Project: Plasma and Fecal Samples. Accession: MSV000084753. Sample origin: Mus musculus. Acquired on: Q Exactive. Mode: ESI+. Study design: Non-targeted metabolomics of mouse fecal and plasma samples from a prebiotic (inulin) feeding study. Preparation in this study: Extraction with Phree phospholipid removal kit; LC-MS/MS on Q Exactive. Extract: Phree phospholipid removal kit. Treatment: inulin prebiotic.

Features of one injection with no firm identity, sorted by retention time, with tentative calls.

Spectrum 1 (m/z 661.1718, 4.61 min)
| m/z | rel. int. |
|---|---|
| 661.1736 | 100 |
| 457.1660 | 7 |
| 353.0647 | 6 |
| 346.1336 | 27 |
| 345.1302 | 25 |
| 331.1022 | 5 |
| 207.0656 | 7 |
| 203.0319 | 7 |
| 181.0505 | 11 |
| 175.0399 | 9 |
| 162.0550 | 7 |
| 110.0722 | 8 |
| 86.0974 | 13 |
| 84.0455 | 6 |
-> Low-mass fragments fit 86.0974 C5H12N+.

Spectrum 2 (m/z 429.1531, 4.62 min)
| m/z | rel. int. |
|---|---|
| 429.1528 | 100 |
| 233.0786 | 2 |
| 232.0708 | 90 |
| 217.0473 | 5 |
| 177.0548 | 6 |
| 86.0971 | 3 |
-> [M+Na]+ of C21H26O8; best candidate, uncertain: COc1cc(C(O)C(CO)Oc2c(OC)cc(C=CCO)cc2OC)ccc1O.
Chance of each structure for C21H26O8 [M+Na]+: COc1cc(C(O)C(CO)Oc2c(OC)cc(C=CCO)cc2OC)ccc1O (0.58); COc1ccc(C(O)C(CO)Oc2c(OC)cc(C=CCO)cc2OC)cc1O (0.04); not listed (0.38)
Peaks: 429.1528 C21H26NaO8+ (precursor); 232.0708 C11H13NaO4+•; 217.0473 C10H10NaO4+; 177.0548 C10H9O3+

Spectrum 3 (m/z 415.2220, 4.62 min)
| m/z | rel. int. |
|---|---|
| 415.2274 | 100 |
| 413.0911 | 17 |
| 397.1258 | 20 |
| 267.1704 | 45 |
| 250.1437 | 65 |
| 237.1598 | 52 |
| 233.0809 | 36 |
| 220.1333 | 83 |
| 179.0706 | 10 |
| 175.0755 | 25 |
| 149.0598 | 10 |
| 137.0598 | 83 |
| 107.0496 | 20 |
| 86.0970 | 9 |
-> Low-mass fragments fit 107.0496 C7H7O+, 86.0970 C5H12N+. Formula candidates: C23H31N2O5+ (82% of fragment height).

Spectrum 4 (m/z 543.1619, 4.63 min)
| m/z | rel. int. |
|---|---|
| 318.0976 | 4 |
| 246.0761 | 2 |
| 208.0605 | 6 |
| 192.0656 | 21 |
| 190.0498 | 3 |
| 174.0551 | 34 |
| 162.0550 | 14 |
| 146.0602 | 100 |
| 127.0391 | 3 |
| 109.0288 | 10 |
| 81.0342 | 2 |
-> Low-mass fragments fit 109.0288 C6H5O2+. Formula candidates: C26H27N2O11+ (97% of fragment height).

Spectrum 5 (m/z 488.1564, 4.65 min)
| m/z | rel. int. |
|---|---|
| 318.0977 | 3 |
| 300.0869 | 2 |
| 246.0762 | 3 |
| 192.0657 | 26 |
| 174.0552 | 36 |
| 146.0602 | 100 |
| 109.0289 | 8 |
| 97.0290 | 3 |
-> Best ion formula, uncertain: C24H26NO10+.
Peaks: 192.0657 C10H10NO3+; 174.0552 C10H8NO2+; 146.0602 C9H8NO+; 109.0289 C6H5O2+

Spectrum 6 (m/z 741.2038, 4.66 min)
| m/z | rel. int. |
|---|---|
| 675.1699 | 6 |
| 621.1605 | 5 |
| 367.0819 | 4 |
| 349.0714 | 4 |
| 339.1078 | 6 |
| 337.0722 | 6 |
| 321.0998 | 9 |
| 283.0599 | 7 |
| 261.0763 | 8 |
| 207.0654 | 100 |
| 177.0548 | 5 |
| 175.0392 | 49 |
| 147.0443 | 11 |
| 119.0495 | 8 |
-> Best ion formula, uncertain: C36H37O17+.
Peaks: 675.1699 C35H31O14+ (CH6O3 lost); 621.1605 C32H29O13+; 367.0819 C20H15O7+; 349.0714 C20H13O6+; 339.1078 C16H19O8+; 337.0722 C19H13O6+; 283.0599 C16H11O5+; 261.0763 C14H13O5+; 207.0654 C11H11O4+; 177.0548 C10H9O3+; 175.0392 C10H7O3+; 147.0443 C9H7O2+; 119.0495 C8H7O+

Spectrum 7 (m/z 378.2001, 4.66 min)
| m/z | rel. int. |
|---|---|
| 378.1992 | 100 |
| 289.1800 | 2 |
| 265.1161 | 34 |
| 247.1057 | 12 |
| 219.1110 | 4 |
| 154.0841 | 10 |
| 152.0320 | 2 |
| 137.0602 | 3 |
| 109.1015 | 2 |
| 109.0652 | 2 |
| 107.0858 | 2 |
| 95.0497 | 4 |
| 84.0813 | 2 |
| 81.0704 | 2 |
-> Best ion formula, uncertain: C17H29N3NaO5+.
Peaks: 378.1992 C17H29N3NaO5+ (precursor); 265.1161 C11H18N2NaO4+; 247.1057 C11H16N2NaO3+; 219.1110 C10H16N2NaO2+; 154.0841 C6H13NNaO2+; 152.0320 C5H7NNaO3+; 137.0602 C8H9O2+; 109.1015 C8H13+; 109.0652 C7H9O+; 107.0858 C8H11+; 95.0497 C6H7O+; 84.0813 C5H10N+; 81.0704 C6H9+

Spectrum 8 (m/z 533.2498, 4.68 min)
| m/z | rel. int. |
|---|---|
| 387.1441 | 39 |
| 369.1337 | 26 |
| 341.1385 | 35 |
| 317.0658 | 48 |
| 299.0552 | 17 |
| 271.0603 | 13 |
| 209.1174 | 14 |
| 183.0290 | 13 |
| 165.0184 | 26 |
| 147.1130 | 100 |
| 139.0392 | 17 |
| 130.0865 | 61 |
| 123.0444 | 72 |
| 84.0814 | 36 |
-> C27H37N2O9+; most likely C27H36N2O9 as [M+H]+. No structure assigned.
Peaks: 387.1441 C21H23O7+; 369.1337 C21H21O6+; 341.1385 C20H21O5+; 317.0658 C16H13O7+; 299.0552 C16H11O6+; 271.0603 C15H11O5+; 209.1174 C12H17O3+; 183.0290 C8H7O5+; 165.0184 C8H5O4+; 147.1130 C6H15N2O2+; 139.0392 C7H7O3+; 130.0865 C6H12NO2+; 123.0444 C7H7O2+; 84.0814 C5H10N+

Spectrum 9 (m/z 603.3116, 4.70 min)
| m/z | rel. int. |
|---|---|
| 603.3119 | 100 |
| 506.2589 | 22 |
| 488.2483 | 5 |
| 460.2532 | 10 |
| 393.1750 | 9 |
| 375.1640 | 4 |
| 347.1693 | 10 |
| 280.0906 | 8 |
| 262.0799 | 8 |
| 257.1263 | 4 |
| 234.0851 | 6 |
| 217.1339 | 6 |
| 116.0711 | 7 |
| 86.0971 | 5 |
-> Best ion formula, uncertain: C27H44N6NaO8+.
Chance of each structure for C27H44N6O8 [M+Na]+: CC(C)CC(NC(=O)C(CC(N)=O)NC(=O)C1CCCN1C=O)C(=O)NC(CC(C)C)C(=O)N1CCCC1C(=O)O (in silico) (0.11); not listed (0.89)
Peaks: 603.3119 C27H44N6NaO8+ (precursor); 506.2589 C22H37N5NaO7+ (C5H7NO lost); 488.2483 C22H35N5NaO6+; 460.2532 C21H35N5NaO5+; 217.1339 C13H17N2O+; 116.0711 C5H10NO2+; 86.0971 C5H12N+

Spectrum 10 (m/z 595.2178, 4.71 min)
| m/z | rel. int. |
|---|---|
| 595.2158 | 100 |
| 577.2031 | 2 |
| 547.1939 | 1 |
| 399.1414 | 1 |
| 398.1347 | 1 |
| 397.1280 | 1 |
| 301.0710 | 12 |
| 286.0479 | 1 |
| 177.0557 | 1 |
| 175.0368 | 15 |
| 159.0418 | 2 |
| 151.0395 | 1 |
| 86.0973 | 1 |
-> C30H36NaO11+; most likely C30H36O11 as [M+Na]+. No structure assigned. This ion alone may not settle the call.
Peaks: 595.2158 C30H36NaO11+ (precursor); 577.2031 C30H34NaO10+ (H2O lost); 547.1939 C29H32NaO9+ (CH4O2 lost); 301.0710 C16H13O6+; 175.0368 C8H8NaO3+; 159.0418 C8H8NaO2+

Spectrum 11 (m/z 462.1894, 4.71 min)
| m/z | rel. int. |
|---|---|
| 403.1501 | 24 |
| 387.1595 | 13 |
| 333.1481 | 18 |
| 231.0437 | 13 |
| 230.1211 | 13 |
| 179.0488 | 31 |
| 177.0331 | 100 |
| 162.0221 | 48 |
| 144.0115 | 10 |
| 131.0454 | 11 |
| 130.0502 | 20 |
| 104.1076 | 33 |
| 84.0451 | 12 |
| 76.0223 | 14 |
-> C19H32N3O8S+; most likely C19H31N3O8S as [M+H]+. No structure assigned. Likely class: Carboxylic acids and derivatives.
Peaks: 387.1595 C17H27N2O6S+ (C2H5NO2 lost); 333.1481 C14H25N2O5S+; 230.1211 C11H20NO2S+; 162.0221 C5H8NO3S+; 144.0115 C5H6NO2S+; 131.0454 C4H7N2O3+; 130.0502 C5H8NO3+; 104.1076 C5H14NO+; 84.0451 C4H6NO+; 76.0223 C2H6NS+

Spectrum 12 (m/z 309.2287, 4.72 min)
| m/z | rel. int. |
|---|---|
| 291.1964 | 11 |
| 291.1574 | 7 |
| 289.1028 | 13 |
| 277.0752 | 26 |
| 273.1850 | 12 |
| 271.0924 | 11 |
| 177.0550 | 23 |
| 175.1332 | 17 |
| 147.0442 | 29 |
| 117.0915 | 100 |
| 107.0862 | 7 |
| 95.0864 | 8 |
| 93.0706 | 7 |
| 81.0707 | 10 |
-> C15H33O6+; most likely C15H32O6 as [M+H]+. No structure assigned. This scan alone may not settle the call.
Chance of each structure for C15H32O6 [M+H]+: PPG (5), CC(O)COC(C)COC(C)COC(C)COC(C)CO (0.24); OCCCOCCCOCCCOCCCOCCCO (0.05); CC(O)COCC(C)OC(C)COCC(C)OC(C)CO (0.03); not listed (0.68)
Peaks: 175.1332 C9H19O3+; 117.0915 C6H13O2+; 107.0862 C8H11+; 95.0864 C7H11+; 93.0706 C7H9+; 81.0707 C6H9+

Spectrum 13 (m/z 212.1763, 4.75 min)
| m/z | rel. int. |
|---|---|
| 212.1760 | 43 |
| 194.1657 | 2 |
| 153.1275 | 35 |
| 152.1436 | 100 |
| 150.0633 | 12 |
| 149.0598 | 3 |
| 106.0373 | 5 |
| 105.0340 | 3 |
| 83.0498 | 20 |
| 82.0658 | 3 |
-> Best ion formula, uncertain: C11H22N3O+.
Chance of each structure for C11H21N3O [M+H]+: 6-epi-monanchorin, CCCCCC1OC2CCC1NC(=N)N2 (0.14); 5-pentyl-9-oxa-2,4-diazabicyclo[4.2.1]non-2-en-3-amine, CCCCCC1N=C(N)NC2CCC1O2 (0.04); not listed (0.82)
Peaks: 212.1760 C11H22N3O+ (precursor); 153.1275 C10H17O+ (CH5N3 lost); 152.1436 C10H18N+ (CH4N2O lost); 83.0498 C5H7O+

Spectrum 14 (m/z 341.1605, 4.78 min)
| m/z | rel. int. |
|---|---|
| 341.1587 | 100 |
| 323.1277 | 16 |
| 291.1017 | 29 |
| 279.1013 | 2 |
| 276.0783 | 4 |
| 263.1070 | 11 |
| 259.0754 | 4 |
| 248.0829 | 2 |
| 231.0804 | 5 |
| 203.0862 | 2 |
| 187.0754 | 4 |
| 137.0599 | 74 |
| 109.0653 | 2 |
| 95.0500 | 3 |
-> Likely metal adduct ion.

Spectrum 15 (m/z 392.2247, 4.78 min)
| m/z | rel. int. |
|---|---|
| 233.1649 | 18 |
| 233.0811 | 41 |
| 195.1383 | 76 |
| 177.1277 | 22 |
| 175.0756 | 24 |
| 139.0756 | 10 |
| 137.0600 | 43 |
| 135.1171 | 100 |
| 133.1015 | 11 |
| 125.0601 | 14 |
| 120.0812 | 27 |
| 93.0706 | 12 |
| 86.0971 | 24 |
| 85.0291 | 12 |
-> Low-mass fragments fit 135.1171 C10H15+, 133.1015 C10H13+, 125.0601 C7H9O2+, 120.0812 C8H10N+, 93.0706 C7H9+, 86.0971 C5H12N+, 85.0291 C4H5O2+.

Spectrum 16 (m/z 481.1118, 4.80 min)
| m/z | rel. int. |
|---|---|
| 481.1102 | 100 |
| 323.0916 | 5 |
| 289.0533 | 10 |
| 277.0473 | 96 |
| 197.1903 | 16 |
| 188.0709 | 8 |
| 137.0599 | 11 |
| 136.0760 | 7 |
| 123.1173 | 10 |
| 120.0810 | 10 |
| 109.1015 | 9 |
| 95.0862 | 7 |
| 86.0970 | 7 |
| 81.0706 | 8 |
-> Low-mass fragments fit 136.0760 C8H10NO+, 123.1173 C9H15+, 120.0810 C8H10N+, 109.1015 C8H13+, 95.0862 C7H11+, 86.0970 C5H12N+, 81.0706 C6H9+.

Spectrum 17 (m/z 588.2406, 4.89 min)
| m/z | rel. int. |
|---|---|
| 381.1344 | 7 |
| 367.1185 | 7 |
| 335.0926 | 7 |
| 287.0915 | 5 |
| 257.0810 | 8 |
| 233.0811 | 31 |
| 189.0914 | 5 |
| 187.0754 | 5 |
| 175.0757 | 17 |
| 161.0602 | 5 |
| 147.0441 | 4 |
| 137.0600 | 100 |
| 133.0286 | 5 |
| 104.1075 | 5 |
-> Low-mass fragments fit 104.1075 C5H14NO+. Formula candidates: C25H38N3O13+ (97% of fragment height).

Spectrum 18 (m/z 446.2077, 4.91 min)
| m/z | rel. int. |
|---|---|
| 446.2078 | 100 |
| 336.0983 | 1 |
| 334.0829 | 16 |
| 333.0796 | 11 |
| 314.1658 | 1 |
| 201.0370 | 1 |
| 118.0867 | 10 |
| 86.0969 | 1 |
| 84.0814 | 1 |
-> Low-mass fragments fit 118.0867 C5H12NO2+. Formula candidates: C26H28N3O4+ (72% of fragment height).

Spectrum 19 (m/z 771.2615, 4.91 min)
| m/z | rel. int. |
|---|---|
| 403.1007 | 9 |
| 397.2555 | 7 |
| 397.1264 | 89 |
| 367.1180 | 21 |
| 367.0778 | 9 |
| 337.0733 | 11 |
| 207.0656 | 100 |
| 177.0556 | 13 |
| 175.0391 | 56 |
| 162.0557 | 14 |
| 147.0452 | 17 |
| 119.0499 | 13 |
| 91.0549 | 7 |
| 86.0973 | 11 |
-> Low-mass fragments fit 91.0549 C7H7+, 86.0973 C5H12N+.

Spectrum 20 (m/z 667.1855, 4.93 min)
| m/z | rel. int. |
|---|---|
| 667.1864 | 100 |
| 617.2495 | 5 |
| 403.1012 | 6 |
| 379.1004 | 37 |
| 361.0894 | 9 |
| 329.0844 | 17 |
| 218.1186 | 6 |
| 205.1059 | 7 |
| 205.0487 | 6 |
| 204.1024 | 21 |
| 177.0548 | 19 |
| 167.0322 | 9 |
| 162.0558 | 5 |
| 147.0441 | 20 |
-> Not annotated.

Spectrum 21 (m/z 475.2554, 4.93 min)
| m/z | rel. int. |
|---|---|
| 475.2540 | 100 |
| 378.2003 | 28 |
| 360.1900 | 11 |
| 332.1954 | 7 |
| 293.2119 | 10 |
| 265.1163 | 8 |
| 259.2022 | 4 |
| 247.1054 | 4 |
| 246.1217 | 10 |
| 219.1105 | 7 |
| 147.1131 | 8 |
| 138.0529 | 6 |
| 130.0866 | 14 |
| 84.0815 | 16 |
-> Low-mass fragments fit 147.1131 C6H15N2O2+, 130.0866 C6H12NO2+, 84.0815 C5H10N+.

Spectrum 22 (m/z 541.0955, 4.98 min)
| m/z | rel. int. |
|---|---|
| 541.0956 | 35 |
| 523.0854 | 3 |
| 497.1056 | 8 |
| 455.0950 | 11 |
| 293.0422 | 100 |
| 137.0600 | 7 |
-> Likely O=C(O)CC(=O)OCC1OC(Oc2cc(O)c3c(=O)cc(-c4ccc(O)cc4)oc3c2)C(O)C(O)C1O or a close isomer (C24H22O13, [M+Na]+).
Chance of each structure for C24H22O13 [M+Na]+: O=C(O)CC(=O)OCC1OC(Oc2cc(O)c3c(=O)cc(-c4ccc(O)cc4)oc3c2)C(O)C(O)C1O (0.16); Malonylgenistin, O=C(O)CC(=O)OCC1OC(Oc2cc(O)c3c(=O)c(-c4ccc(O)cc4)coc3c2)C(O)C(O)C1O (0.06); not listed (0.78)
Peaks: 541.0956 C24H22NaO13+ (precursor); 497.1056 C23H22NaO11+ (CO2 lost); 455.0950 C21H20NaO10+ (C3H2O3 lost); 293.0422 C15H10NaO5+; 137.0600 C8H9O2+

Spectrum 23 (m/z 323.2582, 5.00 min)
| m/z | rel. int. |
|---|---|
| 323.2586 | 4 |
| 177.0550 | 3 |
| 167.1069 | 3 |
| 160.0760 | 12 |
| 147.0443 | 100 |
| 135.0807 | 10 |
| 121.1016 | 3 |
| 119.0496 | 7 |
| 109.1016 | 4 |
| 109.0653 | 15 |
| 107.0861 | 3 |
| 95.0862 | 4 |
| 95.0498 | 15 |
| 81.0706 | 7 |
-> Composition C20H35O3+; not identified further.

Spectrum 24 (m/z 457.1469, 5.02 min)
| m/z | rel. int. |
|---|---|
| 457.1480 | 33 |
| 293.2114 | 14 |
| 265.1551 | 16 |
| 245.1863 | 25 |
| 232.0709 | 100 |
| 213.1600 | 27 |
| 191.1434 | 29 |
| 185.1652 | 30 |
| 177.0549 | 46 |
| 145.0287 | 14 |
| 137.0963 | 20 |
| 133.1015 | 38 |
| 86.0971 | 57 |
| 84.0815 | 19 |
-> Low-mass fragments fit 133.1015 C10H13+, 86.0971 C5H12N+, 84.0815 C5H10N+. Formula candidates: C20H29N2O6S2+ (100% of fragment height).

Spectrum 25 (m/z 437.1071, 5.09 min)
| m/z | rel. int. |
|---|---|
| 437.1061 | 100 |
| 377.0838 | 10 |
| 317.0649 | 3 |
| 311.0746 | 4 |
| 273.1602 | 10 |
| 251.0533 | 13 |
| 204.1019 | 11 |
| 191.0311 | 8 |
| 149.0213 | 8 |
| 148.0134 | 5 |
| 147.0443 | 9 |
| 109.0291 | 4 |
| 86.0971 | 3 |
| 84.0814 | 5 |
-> Low-mass fragments fit 109.0291 C6H5O2+, 86.0971 C5H12N+, 84.0814 C5H10N+.

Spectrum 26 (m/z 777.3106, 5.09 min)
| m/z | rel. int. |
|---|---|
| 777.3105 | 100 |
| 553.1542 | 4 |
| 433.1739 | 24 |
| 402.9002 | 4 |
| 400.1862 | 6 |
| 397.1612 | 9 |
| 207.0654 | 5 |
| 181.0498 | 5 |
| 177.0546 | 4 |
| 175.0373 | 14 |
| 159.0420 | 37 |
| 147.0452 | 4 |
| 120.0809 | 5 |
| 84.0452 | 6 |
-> Low-mass fragments fit 120.0809 C8H10N+, 84.0452 C4H6NO+.

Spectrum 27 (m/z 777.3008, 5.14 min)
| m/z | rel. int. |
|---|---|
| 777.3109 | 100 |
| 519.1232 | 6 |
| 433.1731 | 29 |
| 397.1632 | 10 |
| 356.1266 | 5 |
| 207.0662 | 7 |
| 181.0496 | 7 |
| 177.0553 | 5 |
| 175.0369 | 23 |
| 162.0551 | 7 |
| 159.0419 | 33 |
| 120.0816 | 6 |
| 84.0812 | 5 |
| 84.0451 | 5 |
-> Low-mass fragments fit 120.0816 C8H10N+, 84.0812 C5H10N+, 84.0451 C4H6NO+.

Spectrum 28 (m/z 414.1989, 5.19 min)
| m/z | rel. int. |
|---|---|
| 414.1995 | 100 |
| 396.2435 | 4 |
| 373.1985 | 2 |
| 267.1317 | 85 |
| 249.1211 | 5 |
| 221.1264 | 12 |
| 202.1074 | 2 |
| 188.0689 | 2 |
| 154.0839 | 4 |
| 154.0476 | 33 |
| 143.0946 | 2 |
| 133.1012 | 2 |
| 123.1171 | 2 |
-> C20H29N3NaO5+; most likely C20H29N3O5 as [M+Na]+. No structure assigned.
Peaks: 414.1995 C20H29N3NaO5+ (precursor); 267.1317 C11H20N2NaO4+; 249.1211 C11H18N2NaO3+; 221.1264 C10H18N2NaO2+; 154.0839 C6H13NNaO2+; 154.0476 C5H9NNaO3+

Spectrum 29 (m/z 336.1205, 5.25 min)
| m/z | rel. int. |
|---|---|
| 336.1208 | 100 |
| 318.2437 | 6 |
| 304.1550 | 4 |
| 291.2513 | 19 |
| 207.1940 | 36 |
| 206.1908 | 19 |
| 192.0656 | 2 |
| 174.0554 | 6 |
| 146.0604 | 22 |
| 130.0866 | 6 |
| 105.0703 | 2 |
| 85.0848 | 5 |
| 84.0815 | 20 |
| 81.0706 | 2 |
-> Composition C18H19NNaO4+; not identified further. This ion alone may not settle the call.
